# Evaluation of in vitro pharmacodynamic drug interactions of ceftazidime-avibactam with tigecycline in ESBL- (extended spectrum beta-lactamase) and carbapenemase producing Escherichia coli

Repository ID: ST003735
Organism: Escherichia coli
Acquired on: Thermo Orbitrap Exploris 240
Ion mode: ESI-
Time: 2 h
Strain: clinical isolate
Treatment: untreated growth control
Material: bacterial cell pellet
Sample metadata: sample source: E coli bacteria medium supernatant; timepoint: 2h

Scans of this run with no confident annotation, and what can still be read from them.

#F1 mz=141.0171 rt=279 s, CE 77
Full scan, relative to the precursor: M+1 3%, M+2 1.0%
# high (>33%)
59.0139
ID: Ion formula probably C4H6NaO4-. This ion alone may not settle the call.
Peak assignments: 59.0139 C2H3O2-

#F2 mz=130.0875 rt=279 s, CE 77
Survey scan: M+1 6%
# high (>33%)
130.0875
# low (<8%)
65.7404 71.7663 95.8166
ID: The ion is C6H12NO2-. A better scan would help confirm this.

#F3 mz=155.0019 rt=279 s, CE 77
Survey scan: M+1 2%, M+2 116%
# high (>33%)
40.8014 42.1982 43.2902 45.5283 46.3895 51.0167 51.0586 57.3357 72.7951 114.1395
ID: Ion formula probably C3H7O5S-. A better scan would help confirm this. Much of the strong signal is not assigned to this ion.

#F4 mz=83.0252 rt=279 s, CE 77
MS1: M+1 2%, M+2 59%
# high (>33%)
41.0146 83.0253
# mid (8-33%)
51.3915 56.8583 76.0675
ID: The ion is C3H3N2O-.
Candidates for C3H4N2O [M-H]-, with the chance of each: 1,3-Dihydroimidazol-2-one, O=c1[nH]cc[nH]1: 10%; Cyanoacetamide, N#CCC(N)=O: 6%; 4H-1,3-oxazol-5-imine, N=C1CN=CO1: 5%; none of these: 79%

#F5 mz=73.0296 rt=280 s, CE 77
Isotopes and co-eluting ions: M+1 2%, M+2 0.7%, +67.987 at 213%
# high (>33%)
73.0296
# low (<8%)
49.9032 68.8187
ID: Ion formula probably C3H5O2-. A better scan would help confirm this.

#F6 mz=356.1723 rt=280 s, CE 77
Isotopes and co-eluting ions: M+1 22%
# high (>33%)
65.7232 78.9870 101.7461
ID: Ion formula probably C17H26NO7-. A better scan would help confirm this. Much of the strong signal is not assigned to this ion.

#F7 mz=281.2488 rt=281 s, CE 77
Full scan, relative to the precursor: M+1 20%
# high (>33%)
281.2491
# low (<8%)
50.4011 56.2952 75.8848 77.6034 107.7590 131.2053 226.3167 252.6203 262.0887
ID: The ion is C18H33O2-. A better scan would help confirm this.

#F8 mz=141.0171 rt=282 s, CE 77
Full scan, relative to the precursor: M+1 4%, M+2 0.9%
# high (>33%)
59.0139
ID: The ion is C4H6NaO4-. This ion alone may not settle the call.
Peak assignments: 59.0139 C2H3O2-

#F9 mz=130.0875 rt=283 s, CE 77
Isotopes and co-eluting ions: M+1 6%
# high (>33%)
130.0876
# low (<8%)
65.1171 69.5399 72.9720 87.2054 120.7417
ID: The ion is C6H12NO2-. A better scan would help confirm this.

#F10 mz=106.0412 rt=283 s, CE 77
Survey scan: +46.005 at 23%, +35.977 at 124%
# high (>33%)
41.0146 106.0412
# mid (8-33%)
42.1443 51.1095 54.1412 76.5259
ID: The ion is C5H4N3-. A better scan would help confirm this.

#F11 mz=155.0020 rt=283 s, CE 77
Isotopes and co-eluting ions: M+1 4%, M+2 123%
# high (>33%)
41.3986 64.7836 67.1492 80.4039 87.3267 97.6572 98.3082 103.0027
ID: Ion formula probably C3H7O5S-. A better scan would help confirm this. Much of the strong signal is not assigned to this ion.

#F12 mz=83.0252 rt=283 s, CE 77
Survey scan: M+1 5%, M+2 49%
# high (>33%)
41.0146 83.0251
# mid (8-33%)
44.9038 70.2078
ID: Likely formula C3H4N2O ([M-H]-, ion C3H3N2O-).
Candidates for C3H4N2O [M-H]-, with the chance of each: N-cyanoacetamide, CC(=O)NC#N: 39%; none of these: 61%

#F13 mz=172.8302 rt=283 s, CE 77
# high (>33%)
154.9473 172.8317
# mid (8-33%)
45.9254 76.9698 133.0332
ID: Likely inorganic or metal-containing ion. The spectrum may be mixed.

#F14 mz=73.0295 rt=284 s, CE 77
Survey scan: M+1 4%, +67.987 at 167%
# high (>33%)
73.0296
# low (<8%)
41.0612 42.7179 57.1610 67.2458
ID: The ion is C3H5O2-. A better scan would help confirm this.

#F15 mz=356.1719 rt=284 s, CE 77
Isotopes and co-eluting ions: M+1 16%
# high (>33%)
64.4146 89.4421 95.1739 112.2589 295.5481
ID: Ion formula probably C17H26NO7-. A better scan would help confirm this. Much of the strong signal is not assigned to this ion.

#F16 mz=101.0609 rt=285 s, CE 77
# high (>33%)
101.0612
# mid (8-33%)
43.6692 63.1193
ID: Ion formula probably C5H9O2-. A better scan would help confirm this.

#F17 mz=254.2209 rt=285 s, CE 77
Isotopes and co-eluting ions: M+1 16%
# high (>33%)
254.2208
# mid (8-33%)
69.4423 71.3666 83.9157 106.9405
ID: The ion is C16H29O2-. What was isolated is the M+1 isotope of that ion.

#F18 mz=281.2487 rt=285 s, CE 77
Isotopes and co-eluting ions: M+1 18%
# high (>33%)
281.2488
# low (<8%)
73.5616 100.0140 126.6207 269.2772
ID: The ion is C18H33O2-. A better scan would help confirm this.

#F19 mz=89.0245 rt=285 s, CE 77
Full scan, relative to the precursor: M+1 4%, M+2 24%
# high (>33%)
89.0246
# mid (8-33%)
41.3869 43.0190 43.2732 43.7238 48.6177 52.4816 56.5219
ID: The ion is C3H5O3-. A better scan would help confirm this.

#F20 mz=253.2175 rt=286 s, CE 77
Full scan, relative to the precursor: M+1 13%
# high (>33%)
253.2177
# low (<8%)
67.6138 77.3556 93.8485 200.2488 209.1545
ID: The ion is C16H29O2-. A better scan would help confirm this.

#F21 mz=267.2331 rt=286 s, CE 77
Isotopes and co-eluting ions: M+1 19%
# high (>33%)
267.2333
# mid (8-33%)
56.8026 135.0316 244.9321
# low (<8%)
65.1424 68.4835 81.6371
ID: The ion is C17H31O2-. A better scan would help confirm this.

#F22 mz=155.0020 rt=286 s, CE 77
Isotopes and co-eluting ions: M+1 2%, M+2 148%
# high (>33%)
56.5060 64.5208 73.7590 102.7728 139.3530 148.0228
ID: Ion formula probably C3H7O5S-. A better scan would help confirm this. Much of the strong signal is not assigned to this ion.

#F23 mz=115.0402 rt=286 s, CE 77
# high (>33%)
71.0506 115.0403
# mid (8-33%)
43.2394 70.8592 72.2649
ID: Likely formula C5H8O3 ([M-H]-, ion C5H7O3-). A better scan would help confirm this.
Peak assignments: 115.0403 precursor; 71.0506 C4H7O-
Candidates for C5H8O3 [M-H]-, with the chance of each: Levulinic acid, CC(=O)CCC(=O)O: 35%; 5-oxopentanoate, O=CCCCC(=O)O: 11%; none of these: 54%

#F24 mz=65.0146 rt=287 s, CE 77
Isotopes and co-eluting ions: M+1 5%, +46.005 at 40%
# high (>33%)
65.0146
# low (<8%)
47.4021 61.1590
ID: Ion formula probably C3HN2-. A better scan would help confirm this.

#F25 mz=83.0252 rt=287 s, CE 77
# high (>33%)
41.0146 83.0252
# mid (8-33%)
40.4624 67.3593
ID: Likely formula C3H4N2O ([M-H]-, ion C3H3N2O-). A better scan would help confirm this.
Candidates for C3H4N2O [M-H]-, with the chance of each: N-cyanoacetamide, CC(=O)NC#N: 43%; none of these: 57%
